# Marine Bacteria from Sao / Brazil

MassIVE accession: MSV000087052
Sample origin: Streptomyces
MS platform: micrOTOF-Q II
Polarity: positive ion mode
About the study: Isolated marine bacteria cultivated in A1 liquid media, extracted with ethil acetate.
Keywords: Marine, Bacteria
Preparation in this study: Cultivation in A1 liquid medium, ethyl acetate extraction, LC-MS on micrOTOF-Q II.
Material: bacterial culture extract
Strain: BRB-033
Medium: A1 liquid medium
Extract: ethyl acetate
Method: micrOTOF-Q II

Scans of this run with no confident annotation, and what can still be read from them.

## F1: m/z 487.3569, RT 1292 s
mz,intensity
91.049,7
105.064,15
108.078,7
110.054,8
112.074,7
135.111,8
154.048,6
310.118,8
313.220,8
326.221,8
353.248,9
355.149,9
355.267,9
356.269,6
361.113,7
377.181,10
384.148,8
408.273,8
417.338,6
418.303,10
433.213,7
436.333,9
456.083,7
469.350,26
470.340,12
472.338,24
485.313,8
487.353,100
Best ion formula, uncertain: C29H47N2O4+. Another ion of the same compound would help confirm this.

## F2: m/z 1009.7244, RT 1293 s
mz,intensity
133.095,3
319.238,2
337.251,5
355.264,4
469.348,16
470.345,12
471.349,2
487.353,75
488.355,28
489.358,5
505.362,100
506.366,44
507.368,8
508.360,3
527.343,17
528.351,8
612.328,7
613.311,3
Best ion formula, uncertain: C58H97N4O10+. Another ion of the same compound would help confirm this. Confidence 0.68.
Peak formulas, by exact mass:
612.328 C33H46N3O8+
355.264 C24H35O2+
337.251 C24H33O+

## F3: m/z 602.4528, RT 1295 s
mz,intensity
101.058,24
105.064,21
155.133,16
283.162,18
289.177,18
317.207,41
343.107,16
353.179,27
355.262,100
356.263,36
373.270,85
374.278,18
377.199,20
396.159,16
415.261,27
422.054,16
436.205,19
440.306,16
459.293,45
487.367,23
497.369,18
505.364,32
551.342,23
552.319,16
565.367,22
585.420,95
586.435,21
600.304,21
Precursor loses NH3 to 585.420. By mass alone: 105.064 C3H9N2O2+.

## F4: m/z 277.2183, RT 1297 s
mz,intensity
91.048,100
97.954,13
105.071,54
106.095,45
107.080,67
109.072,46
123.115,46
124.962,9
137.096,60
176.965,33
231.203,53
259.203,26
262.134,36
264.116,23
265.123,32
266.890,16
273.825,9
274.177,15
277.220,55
Precursor loses H2O to 259.203. By mass alone: 106.095 C3H12N3O+.

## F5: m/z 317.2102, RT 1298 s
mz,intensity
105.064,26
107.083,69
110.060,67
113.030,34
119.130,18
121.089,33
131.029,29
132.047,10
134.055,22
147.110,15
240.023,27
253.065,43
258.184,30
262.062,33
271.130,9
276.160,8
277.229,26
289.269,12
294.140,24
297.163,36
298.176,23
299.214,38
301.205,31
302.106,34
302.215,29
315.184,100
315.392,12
By mass alone: 119.130 C4H15N4+, 105.064 C3H9N2O2+.

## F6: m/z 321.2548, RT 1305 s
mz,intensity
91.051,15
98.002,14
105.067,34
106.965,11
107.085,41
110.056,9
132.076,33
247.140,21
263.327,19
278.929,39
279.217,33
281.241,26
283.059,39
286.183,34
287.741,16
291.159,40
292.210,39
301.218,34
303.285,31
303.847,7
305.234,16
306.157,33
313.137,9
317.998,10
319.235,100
Best ion formula, uncertain: C19H33N2O2+.

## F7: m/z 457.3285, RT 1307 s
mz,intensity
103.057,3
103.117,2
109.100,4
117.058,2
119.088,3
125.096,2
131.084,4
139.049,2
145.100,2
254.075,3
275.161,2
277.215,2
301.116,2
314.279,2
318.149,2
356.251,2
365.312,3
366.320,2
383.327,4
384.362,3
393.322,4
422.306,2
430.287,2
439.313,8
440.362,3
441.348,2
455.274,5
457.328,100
Precursor loses H2O to 439.313, C2H2O3 to 383.327.

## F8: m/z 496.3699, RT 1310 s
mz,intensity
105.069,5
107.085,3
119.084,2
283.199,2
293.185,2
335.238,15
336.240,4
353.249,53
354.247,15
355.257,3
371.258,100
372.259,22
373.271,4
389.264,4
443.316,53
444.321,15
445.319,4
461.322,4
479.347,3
C28H50NO6+; most likely C28H46O6 as [M+NH4]+. No structure assigned. Much of the strong signal is not assigned to this ion.

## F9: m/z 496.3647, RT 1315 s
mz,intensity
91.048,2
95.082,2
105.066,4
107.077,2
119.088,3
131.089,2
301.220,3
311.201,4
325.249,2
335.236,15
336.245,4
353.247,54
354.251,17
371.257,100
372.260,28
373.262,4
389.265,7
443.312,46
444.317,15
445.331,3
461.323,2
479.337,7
C28H50NO6+; most likely C28H46O6 as [M+NH4]+. No structure assigned. Much of the strong signal is not assigned to this ion.

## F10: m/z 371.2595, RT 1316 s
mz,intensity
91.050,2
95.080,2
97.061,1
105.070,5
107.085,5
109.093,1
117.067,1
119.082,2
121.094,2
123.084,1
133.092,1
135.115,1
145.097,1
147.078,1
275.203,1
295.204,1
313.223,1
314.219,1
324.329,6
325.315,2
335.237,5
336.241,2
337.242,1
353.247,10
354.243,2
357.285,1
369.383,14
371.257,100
Best ion formula, uncertain: C24H35O3+. Possibly formed in the source.

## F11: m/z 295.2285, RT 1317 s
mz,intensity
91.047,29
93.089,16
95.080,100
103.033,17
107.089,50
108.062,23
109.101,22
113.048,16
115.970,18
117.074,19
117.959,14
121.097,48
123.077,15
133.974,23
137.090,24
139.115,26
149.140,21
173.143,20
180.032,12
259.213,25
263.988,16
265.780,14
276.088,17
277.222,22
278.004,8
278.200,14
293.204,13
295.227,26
Precursor loses NH3 to 278.200. By mass alone: 149.140 C5H17N4O+, 109.101 C8H13+.

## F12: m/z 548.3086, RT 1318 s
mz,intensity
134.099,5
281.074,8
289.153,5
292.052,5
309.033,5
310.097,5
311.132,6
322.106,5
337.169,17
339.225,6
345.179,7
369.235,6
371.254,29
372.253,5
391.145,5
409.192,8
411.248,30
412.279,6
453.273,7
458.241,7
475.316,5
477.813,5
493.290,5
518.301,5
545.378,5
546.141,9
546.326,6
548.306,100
Formula candidates: C26H46NO11+ (score 0.12, explains 74%).

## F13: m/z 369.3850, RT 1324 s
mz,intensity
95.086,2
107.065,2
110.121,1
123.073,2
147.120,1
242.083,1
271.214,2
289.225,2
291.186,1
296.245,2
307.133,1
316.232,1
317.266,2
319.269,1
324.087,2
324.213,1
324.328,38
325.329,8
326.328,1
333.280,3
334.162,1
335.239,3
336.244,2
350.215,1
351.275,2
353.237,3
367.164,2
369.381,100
Best ion formula, uncertain: C23H49N2O+. Confidence 0.69.
Possible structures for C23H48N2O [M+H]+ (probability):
0.32 Stearamidopropyl dimethylamine, CCCCCCCCCCCCCCCCCC(=O)NCCCN(C)C
0.07 N-[3-(dimethylamino)propyl]-16-methylheptadecanamide, CC(C)CCCCCCCCCCCCCCC(=O)NCCCN(C)C
0.61 other
Peak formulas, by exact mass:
369.381 C23H49N2O+ (precursor)
324.328 C21H42NO+
95.086 C7H11+

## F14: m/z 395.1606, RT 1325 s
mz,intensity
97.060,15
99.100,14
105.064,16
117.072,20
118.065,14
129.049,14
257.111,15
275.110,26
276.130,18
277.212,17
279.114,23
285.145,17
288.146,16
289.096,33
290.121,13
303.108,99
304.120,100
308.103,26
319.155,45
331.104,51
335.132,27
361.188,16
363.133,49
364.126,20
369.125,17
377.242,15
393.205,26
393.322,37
Precursor loses CH4O to 363.133. By mass alone: 105.064 C3H9N2O2+.

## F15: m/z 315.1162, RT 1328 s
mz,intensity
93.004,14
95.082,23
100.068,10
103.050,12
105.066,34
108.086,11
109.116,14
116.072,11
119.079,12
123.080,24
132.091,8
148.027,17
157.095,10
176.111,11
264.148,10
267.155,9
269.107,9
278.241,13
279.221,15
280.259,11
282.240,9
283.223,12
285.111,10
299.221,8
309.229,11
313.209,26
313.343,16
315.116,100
Precursor loses CH2O2 to 269.107. By mass alone: 119.079 C4H11N2O2+.

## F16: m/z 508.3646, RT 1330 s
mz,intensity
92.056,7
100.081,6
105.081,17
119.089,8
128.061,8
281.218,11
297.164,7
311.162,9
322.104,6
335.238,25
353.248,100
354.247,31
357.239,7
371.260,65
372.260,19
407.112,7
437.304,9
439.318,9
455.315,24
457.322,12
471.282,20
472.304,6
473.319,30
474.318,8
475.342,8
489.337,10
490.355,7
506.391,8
Best ion formula, uncertain: C29H50NO6+. Much of the strong signal is not assigned to this ion.

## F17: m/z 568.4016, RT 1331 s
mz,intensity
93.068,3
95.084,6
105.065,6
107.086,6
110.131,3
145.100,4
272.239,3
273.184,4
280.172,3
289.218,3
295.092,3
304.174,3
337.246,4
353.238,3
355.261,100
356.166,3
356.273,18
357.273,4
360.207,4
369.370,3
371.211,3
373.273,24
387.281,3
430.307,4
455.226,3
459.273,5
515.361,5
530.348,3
Best ion formula, uncertain: C35H54NO5+. Confidence 0.58.
Peak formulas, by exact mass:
373.273 C24H37O3+
355.261 C24H35O2+
145.100 C11H13+
107.086 C8H11+
95.084 C7H11+

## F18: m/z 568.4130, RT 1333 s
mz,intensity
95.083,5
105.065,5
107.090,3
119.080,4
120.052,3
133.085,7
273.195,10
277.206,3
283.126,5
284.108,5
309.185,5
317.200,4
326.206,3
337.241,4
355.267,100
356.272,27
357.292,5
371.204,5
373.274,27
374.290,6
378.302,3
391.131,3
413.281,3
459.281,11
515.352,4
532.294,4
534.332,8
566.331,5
Formula candidates: C34H54N3O4+ (score 0.09, explains 79%).

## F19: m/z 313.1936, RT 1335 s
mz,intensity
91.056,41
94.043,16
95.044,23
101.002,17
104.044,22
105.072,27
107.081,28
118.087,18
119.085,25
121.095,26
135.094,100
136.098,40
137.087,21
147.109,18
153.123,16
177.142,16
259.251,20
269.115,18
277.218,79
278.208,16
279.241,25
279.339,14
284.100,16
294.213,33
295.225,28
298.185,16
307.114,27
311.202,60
By mass alone: 121.095 C4H13N2O2+, 119.085 C9H11+, 118.087 C5H12NO2+.
